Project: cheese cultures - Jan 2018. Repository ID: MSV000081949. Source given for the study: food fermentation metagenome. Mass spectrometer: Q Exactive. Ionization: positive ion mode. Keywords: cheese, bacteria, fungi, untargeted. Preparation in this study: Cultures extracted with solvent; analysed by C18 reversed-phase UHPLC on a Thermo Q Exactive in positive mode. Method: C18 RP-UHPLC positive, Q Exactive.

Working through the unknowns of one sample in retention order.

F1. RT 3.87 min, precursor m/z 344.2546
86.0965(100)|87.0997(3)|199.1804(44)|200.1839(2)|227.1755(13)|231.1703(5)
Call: Tentatively Leu-Ile-Val, CCC(C)C(NC(=O)C(N)CC(C)C)C(=O)NC(C(=O)O)C(C)C or a related isomer (C17H33N3O4, [M+H]+).
Candidates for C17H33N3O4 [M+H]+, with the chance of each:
- 0.18 Ile-Ile-Val, CCC(C)C(N)C(=O)NC(C(=O)NC(C(=O)O)C(C)C)C(C)CC
- 0.07 Leu-Ile-Val, CCC(C)C(NC(=O)C(N)CC(C)C)C(=O)NC(C(=O)O)C(C)C
- 0.07 Ile-Leu-Val, CCC(C)C(N)C(=O)NC(CC(C)C)C(=O)NC(C(=O)O)C(C)C
- 0.05 Leu-Leu-Val, CC(C)CC(N)C(=O)NC(CC(C)C)C(=O)NC(C(=O)O)C(C)C
- 0.63 something else
Fragment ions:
- 86.0965 C5H12N+
- 199.1804 C11H23N2O+
- 227.1755 C12H23N2O2+
- 231.1703 C11H23N2O3+

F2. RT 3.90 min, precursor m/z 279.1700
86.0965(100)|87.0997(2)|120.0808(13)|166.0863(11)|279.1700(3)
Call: Tentatively H-Leu-Phe-OH, CC(C)CC(N)C(=O)NC(Cc1ccccc1)C(=O)O or a related isomer (C15H22N2O3, [M+H]+).
Candidates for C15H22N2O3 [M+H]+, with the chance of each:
- 0.53 H-Leu-Phe-OH, CC(C)CC(N)C(=O)NC(Cc1ccccc1)C(=O)O
- 0.06 H-Ile-Phe, CCC(C)C(N)C(=O)NC(Cc1ccccc1)C(=O)O
- 0.41 something else
Fragment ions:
- 86.0965 C5H12N+
- 120.0808 C8H10N+
- 166.0863 C9H12NO2+
- 279.1700 precursor

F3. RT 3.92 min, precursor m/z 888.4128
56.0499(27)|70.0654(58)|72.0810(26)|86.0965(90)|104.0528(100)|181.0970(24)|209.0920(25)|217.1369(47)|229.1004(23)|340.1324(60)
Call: Small ions: 86.0965 C5H12N+, 72.0810 C4H10N+, 70.0654 C4H8N+, 56.0499 C3H6N+. Possible markers: 86.0965 (leucine or isoleucine immonium), 70.0654 (proline immonium).

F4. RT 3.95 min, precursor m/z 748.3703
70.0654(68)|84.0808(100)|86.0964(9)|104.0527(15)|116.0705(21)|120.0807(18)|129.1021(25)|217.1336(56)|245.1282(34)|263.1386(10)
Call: Small ions: 129.1021 C6H13N2O+, 120.0807 C8H10N+, 116.0705 C5H10NO2+, 86.0964 C5H12N+, 84.0808 C5H10N+, 70.0654 C4H8N+. Possible markers: 120.0807 (phenylalanine immonium), 84.0808 (lysine or pipecolate immonium), 70.0654 (proline immonium).

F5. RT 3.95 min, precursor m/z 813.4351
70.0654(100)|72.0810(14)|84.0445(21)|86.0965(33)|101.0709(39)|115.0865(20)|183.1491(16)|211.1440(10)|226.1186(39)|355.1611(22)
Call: Small ions: 115.0865 C5H11N2O+, 101.0709 C4H9N2O+, 86.0965 C5H12N+, 84.0445 C4H6NO+, 72.0810 C4H10N+, 70.0654 C4H8N+. Possible markers: 86.0965 (leucine or isoleucine immonium), 84.0445 (glutamate or glutamine fragment), 70.0654 (proline immonium).

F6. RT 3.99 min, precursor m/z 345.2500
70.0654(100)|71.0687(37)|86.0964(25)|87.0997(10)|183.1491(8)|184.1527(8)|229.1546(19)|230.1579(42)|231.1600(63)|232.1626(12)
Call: Small ions: 86.0964 C5H12N+, 70.0654 C4H8N+. Possible markers: 86.0964 (leucine or isoleucine immonium), 70.0654 (proline immonium).

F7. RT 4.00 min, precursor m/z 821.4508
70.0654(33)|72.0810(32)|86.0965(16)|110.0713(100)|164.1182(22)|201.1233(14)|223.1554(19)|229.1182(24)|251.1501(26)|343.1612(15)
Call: Small ions: 164.1182 C9H14N3+, 110.0713 C5H8N3+, 86.0965 C5H12N+, 72.0810 C4H10N+, 70.0654 C4H8N+. Possible markers: 110.0713 (histidine immonium), 86.0965 (leucine or isoleucine immonium), 70.0654 (proline immonium).

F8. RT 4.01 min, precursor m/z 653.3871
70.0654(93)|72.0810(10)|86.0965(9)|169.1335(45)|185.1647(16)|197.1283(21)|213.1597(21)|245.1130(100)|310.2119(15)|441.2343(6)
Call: Tentatively CC(C)CC(NC(=O)C(N)C(C)C)C(=O)N1CCCC1C(=O)NC(C(=O)N1CCCC1C(=O)NC(CCC(=O)O)C(=O)O)C(C)C or a related isomer (C31H52N6O9, [M+H]+).
Candidates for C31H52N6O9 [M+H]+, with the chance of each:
- 0.54 CC(C)CC(NC(=O)C(N)C(C)C)C(=O)N1CCCC1C(=O)NC(C(=O)N1CCCC1C(=O)NC(CCC(=O)O)C(=O)O)C(C)C
- 0.03 CC(C)CC(N)C(=O)NC(C(=O)N1CCCC1C(=O)NC(C(=O)N1CCCC1C(=O)NC(CCC(=O)O)C(=O)O)C(C)C)C(C)C (in silico)
- 0.43 something else
Fragment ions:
- 70.0654 C4H8N+
- 72.0810 C4H10N+
- 86.0965 C5H12N+
- 169.1335 C9H17N2O+
- 185.1647 C10H21N2O+
- 197.1283 C10H17N2O2+
- 213.1597 C11H21N2O2+
- 245.1130 C10H17N2O5+
- 310.2119 C16H28N3O3+
- 441.2343 C20H33N4O7+

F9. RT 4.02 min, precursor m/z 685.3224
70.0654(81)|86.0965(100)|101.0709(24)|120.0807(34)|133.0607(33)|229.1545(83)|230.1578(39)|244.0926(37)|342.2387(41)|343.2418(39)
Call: Small ions: 120.0807 C8H10N+, 101.0709 C4H9N2O+, 86.0965 C5H12N+, 70.0654 C4H8N+. Possible markers: 120.0807 (phenylalanine immonium), 86.0965 (leucine or isoleucine immonium), 70.0654 (proline immonium). Tentative formulas, best first: C30H49N6O10S+ (100% of fragment height).

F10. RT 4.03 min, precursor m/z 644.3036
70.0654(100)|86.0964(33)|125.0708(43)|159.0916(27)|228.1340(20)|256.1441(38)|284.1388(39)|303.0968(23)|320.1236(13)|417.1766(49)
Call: C30H42N7O9+; most likely C30H41N7O9 as [M+H]+. No structure assigned.
Candidates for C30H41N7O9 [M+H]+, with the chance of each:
- 0.19 CC(C)C(NC(=O)C(CCC(N)=O)NC(=O)C(CC(=O)O)NC(=O)C(Cc1c[nH]c2ccccc12)NC(=O)C1CCCN1)C(=O)O (in silico)
- 0.81 something else
Fragment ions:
- 70.0654 C4H8N+
- 86.0964 C5H12N+
- 125.0708 C6H9N2O+
- 159.0916 C10H11N2+
- 228.1340 C10H18N3O3+
- 256.1441 C15H18N3O+
- 284.1388 C16H18N3O2+
- 303.0968 C15H15N2O5+
- 320.1236 C15H18N3O5+
- 417.1766 C20H25N4O6+

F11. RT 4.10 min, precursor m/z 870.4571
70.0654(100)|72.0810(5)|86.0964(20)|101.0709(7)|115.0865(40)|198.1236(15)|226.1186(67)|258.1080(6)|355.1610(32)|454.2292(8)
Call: Small ions: 115.0865 C5H11N2O+, 101.0709 C4H9N2O+, 86.0964 C5H12N+, 72.0810 C4H10N+, 70.0654 C4H8N+. Possible markers: 86.0964 (leucine or isoleucine immonium), 70.0654 (proline immonium).

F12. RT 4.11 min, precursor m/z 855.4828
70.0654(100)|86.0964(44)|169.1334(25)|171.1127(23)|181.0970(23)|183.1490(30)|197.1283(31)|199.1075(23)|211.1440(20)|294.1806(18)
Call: Small ions: 171.1127 C8H15N2O2+, 169.1334 C9H17N2O+, 86.0964 C5H12N+, 70.0654 C4H8N+. Possible markers: 86.0964 (leucine or isoleucine immonium), 70.0654 (proline immonium).

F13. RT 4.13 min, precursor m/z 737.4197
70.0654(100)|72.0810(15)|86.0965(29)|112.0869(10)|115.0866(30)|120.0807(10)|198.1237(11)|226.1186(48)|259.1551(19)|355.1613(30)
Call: Small ions: 120.0807 C8H10N+, 115.0866 C5H11N2O+, 112.0869 C5H10N3+, 86.0965 C5H12N+, 72.0810 C4H10N+, 70.0654 C4H8N+. Possible markers: 86.0965 (leucine or isoleucine immonium), 70.0654 (proline immonium).

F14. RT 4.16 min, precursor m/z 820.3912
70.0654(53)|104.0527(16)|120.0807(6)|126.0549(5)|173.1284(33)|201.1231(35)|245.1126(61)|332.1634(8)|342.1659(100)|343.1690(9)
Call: Ion formula probably C38H58N7O11S+.
Fragment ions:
- 70.0654 C4H8N+
- 104.0527 C4H10NS+
- 120.0807 C8H10N+
- 126.0549 C6H8NO2+
- 173.1284 C8H17N2O2+
- 201.1231 C9H17N2O3+
- 245.1126 C10H17N2O5+
- 342.1659 C15H24N3O6+

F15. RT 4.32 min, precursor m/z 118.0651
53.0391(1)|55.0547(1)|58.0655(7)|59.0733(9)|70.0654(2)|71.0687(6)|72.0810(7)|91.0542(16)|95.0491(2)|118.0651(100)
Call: Composition C8H8N+; not identified further.
